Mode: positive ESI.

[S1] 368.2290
'368.2305': 15 [precursor], '324.1532': 4, '237.1346': 40 [C11H17N4O2+ (loss of C6H13NO2)], '209.1397': 45 [C10H17N4O+ (loss of C7H13NO3)], '192.1135': 4, '164.1183': 27 [C9H14N3+], '138.0662': 6 [C6H8N3O+], '136.0759': 3, '110.0716': 100 [C5H8N3+], '95.0609': 4, '93.0451': 4 [C5H5N2+], '83.0611': 4, '72.0814': 7 [C4H10N+], '70.0660': 3
Assignment: Likely formula C17H29N5O4 ([M+H]+, ion C17H30N5O4+). tR 5.7 min.
Structure candidates for C17H29N5O4 [M+H]+, most likely first: 17% CCC(C)C(NC(=O)C(NC(=O)C(N)Cc1cnc[nH]1)C(C)C)C(=O)O | 6% CC(C)CC(NC(=O)C(NC(=O)C(N)Cc1cnc[nH]1)C(C)C)C(=O)O | 77% none of these

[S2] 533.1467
'353.0820': 11, '273.1080': 8 [C11H17N2O6+], '213.0871': 2, '195.0773': 2, '192.0143': 7, '164.0198': 18, '162.0759': 23 [C6H12NO4+], '153.0655': 2, '144.0656': 10 [C6H10NO3+], '126.0551': 100 [C6H8NO2+], '122.0096': 31, '96.0449': 72 [C5H6NO+], '84.0450': 15 [C4H6NO+], '74.0066': 8 [C2H4NS+]
Assignment: Likely formula C18H32N2O12S2 ([M+H]+, ion C18H33N2O12S2+). Class: Organooxygen compounds. tR 5.7 min.
Structure candidates for C18H32N2O12S2 [M+H]+, most likely first: 19% CSSCC(NC(C)=O)C(=O)NC1C(OC2C(O)C(O)C(O)C(O)C2O)OC(CO)C(O)C1O (in silico) | 81% none of these

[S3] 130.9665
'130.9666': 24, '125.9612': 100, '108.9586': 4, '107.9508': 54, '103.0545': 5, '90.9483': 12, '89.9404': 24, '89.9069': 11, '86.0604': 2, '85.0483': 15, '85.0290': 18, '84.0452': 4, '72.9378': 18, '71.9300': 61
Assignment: Likely inorganic or metal-containing ion. tR 5.8 min.

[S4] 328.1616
'211.0826': 100 [C8H11N4O3+ (loss of C5H11NO2)], '193.0716': 3, '185.1034': 20 [C7H13N4O2+ (loss of C6H9NO3)], '168.0768': 6 [C7H10N3O2+ (loss of C6H12N2O3)], '167.0927': 5, '165.0767': 5, '156.0772': 2, '140.0820': 3, '139.0979': 24 [C6H11N4+ (loss of C7H11NO5)], '122.0715': 29 [C6H8N3+], '110.0716': 7 [C5H8N3+], '96.0561': 21 [C4H6N3+], '72.0814': 2, '70.0657': 2
Assignment: Likely formula C13H21N5O5 ([M+H]+, ion C13H22N5O5+). Class: Carboxylic acids and derivatives. tR 5.8 min.
Structure candidates for C13H21N5O5 [M+H]+, most likely first: 16% CC(C)C(NC(=O)NC(CCc1cnc(N)[nH]1)C(=O)O)C(=O)O (in silico) | 84% none of these

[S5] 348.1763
'243.1337': 11 [C11H19N2O4+ (loss of C3H7NO3)], '217.0819': 89 [C8H13N2O5+ (loss of C6H13NO2)], '189.0870': 100 [C7H13N2O4+ (loss of C7H13NO3)], '171.0764': 30 [C7H11N2O3+ (loss of C7H15NO4)], '154.0498': 44 [C7H8NO3+ (loss of C7H18N2O4)], '144.0654': 16 [C6H10NO3+], '136.0618': 15, '132.1020': 17 [C6H14NO2+], '126.0551': 61 [C6H8NO2+], '102.0554': 23 [C4H8NO2+], '98.0605': 10 [C5H8NO+], '87.0558': 11 [C3H7N2O+], '86.0970': 28 [C5H12N+], '84.0450': 17 [C4H6NO+]
Assignment: Tentatively Ser-Glu-Ile, CCC(C)C(NC(=O)C(CCC(=O)O)NC(=O)C(N)CO)C(=O)O or a related isomer (C14H25N3O7, [M+H]+). Class: Carboxylic acids and derivatives. tR 5.8 min.
Structure candidates for C14H25N3O7 [M+H]+, most likely first: 24% Ser-Glu-Leu, CC(C)CC(NC(=O)C(CCC(=O)O)NC(=O)C(N)CO)C(=O)O | 7% Ser-Glu-Ile, CCC(C)C(NC(=O)C(CCC(=O)O)NC(=O)C(N)CO)C(=O)O | 69% none of these

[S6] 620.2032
'265.0916': 60 [C10H17O8+], '247.0810': 25 [C10H15O7+], '207.0502': 17 [C7H11O7+], '189.0394': 77 [C7H9O6+], '187.0602': 15 [C8H11O5+], '171.0289': 54 [C7H7O5+], '157.0497': 11 [C7H9O4+], '145.0494': 15 [C6H9O4+], '143.0338': 18 [C6H7O4+], '133.0496': 68 [C5H9O4+], '115.0393': 64 [C5H7O3+], '97.0289': 100 [C5H5O2+], '85.0290': 20 [C4H5O2+], '73.0290': 11 [C3H5O2+]
Assignment: Likely formula C22H34O19 ([M+NH4]+, ion C22H38NO19+). Class: Organooxygen compounds. tR 5.9 min.
Structure candidates for C22H34O19 [M+NH4]+, most likely first: 43% Ribocitrin, O=C(O)CCC(CC(=O)O)(OC1OC(CO)C(OC2OC(CO)C(O)C2OC2OC(CO)C(O)C2O)C1O)C(=O)O | 11% O=C(O)CCC(CC(=O)O)(OC1OC(CO)C(OC2OC(CO)C(O)C2O)C1OC1OC(CO)C(O)C1O)C(=O)O | 46% none of these

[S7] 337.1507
'274.1184': 52 [C14H16N3O3+ (loss of CH5NO2)], '217.0972': 47 [C12H13N2O2+ (loss of C3H8N2O3)], '189.1029': 23 [C11H13N2O+ (loss of C4H8N2O4)], '176.1076': 21 [C11H14NO+ (loss of C4H7N3O4)], '172.0721': 68 [C6H10N3O3+ (loss of C9H11NO2)], '166.0858': 23 [C9H12NO2+ (loss of C6H9N3O3)], '155.0820': 25 [C7H11N2O2+ (loss of C8H10N2O3)], '155.0450': 59 [C6H7N2O3+ (loss of C9H14N2O2)], '128.0904': 28, '127.0868': 55 [C6H11N2O+], '127.0503': 98 [C5H7N2O2+], '120.0809': 77 [C8H10N+], '71.0690': 29, '70.0658': 100 [C4H8N+]
Assignment: Tentatively Gly-Asn-Phe, NCC(=O)NC(CC(N)=O)C(=O)NC(Cc1ccccc1)C(=O)O or a related isomer (C15H20N4O5, [M+H]+). tR 5.9 min.
Structure candidates for C15H20N4O5 [M+H]+, most likely first: 64% Gly-Asn-Phe, NCC(=O)NC(CC(N)=O)C(=O)NC(Cc1ccccc1)C(=O)O | 36% none of these

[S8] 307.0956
'307.0951': 24 [precursor], '190.0538': 16 [C7H12NO3S+ (loss of C4H7NO3)], '186.0766': 17 [C8H12NO4+ (loss of C3H7NO2S)], '168.0662': 12 [C8H10NO3+ (loss of C3H9NO3S)], '162.0763': 32 [C6H12NO4+ (loss of C5H7NO2S)], '146.0271': 23 [C5H8NO2S+ (loss of C6H11NO4)], '144.0655': 19 [C6H10NO3+ (loss of C5H9NO3S)], '126.0551': 100 [C6H8NO2+ (loss of C5H11NO4S)], '120.0117': 38 [C3H6NO2S+ (loss of C8H13NO4)], '118.0324': 27 [C4H8NOS+ (loss of C7H11NO5)], '96.0449': 90 [C5H6NO+], '84.0450': 60 [C4H6NO+], '76.0221': 54 [C2H6NS+], '70.0658': 22 [C4H8N+]
Assignment: Tentative composition C11H19N2O6S+. tR 5.9 min.

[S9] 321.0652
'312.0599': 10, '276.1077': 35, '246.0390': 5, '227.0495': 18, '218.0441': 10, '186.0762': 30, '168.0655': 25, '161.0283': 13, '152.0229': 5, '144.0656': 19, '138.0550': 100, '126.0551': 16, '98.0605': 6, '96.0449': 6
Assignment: Reads as calcium adduct ion (CaC15H16NO3Na+). tR 5.9 min.

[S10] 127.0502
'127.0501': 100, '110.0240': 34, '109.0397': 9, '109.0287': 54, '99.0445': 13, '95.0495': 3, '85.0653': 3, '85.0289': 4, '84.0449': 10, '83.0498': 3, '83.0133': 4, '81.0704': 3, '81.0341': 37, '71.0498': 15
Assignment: The ion is C5H7N2O2+. tR 5.9 min.

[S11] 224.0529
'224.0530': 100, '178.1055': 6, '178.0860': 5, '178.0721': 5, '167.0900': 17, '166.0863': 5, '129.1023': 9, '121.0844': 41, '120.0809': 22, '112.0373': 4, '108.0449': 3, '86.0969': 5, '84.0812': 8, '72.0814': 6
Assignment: The ion is C8H11NNaO5+. This ion alone may not settle the call. tR 6.0 min.

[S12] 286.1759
'271.1755': 7, '175.1191': 43, '173.1285': 8 [C8H17N2O2+ (loss of C5H7NO2)], '171.1128': 43 [C8H15N2O2+ (loss of C5H9NO2)], '158.0927': 12 [C6H12N3O2+ (loss of C7H12O2)], '156.1129': 7 [C7H14N3O+ (loss of C6H10O3)], '143.1179': 91 [C7H15N2O+ (loss of C6H9NO3)], '140.0943': 16, '116.0709': 13 [C5H10NO2+ (loss of C8H14N2O2)], '86.0970': 42 [C5H12N+], '84.0811': 10 [C5H10N+], '84.0448': 7 [C4H6NO+], '72.0815': 100 [C4H10N+], '70.0658': 38 [C4H8N+]
Assignment: Likely formula C13H23N3O4 ([M+H]+, ion C13H24N3O4+). This scan alone may not settle the call. tR 6.0 min.

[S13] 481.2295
'253.0937': 8 [C10H13N4O4+], '245.1130': 33 [C10H17N2O5+], '237.1236': 66 [C12H17N2O3+], '227.1029': 12 [C10H15N2O4+], '217.1188': 17 [C9H17N2O4+], '203.1026': 24 [C8H15N2O4+], '191.1176': 9 [C11H15N2O+], '166.0862': 91 [C9H12NO2+], '120.0809': 67 [C8H10N+], '116.0708': 40 [C5H10NO2+], '114.0553': 19 [C5H8NO2+], '112.0760': 73 [C6H10NO+], '88.0397': 12 [C3H6NO2+], '70.0658': 100 [C4H8N+]
Assignment: Tentative composition C22H33N4O8+. tR 6.0 min.

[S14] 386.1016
'273.1082': 19 [C11H17N2O6+ (loss of C4H3NOS)], '265.0833': 25 [C12H13N2O5+ (loss of C3H7NO2S)], '215.1389': 49, '198.0408': 21 [C8H8NO5+ (loss of C7H12N2O2S)], '197.0376': 18 [C8H9N2O2S+ (loss of C7H11NO5)], '162.0760': 23 [C6H12NO4+], '144.0851': 40 [C7H14NS+], '143.0815': 76 [C6H11N2O2+], '126.0552': 76 [C6H8NO2+], '97.0765': 36 [C5H9N2+], '96.0449': 79 [C5H6NO+], '84.0450': 33 [C4H6NO+], '74.0066': 18 [C2H4NS+], '70.0658': 100 [C4H8N+]
Assignment: Tentative composition C15H20N3O7S+. tR 6.0 min.
Structure candidates for C15H19N3O7S [M+H]+, most likely first: 11% CC(=O)OCC1=C(C(=O)N2CCCC2C(=O)O)N2C(=O)C(N)C2S(=O)C1 (in silico) | 89% none of these

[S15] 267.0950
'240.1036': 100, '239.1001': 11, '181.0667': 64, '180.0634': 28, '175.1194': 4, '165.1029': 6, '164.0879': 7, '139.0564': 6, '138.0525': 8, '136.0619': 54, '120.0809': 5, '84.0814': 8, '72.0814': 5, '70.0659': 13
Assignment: The ion is C10H16N2NaO5+. This ion alone may not settle the call. Much of the strong signal is not assigned to this ion. tR 6.0 min.

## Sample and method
Sample origin: Streptomyces clavuligerus
Strain: ATCC 27064
Title: Streptomyces clavuligerus Lab
MassIVE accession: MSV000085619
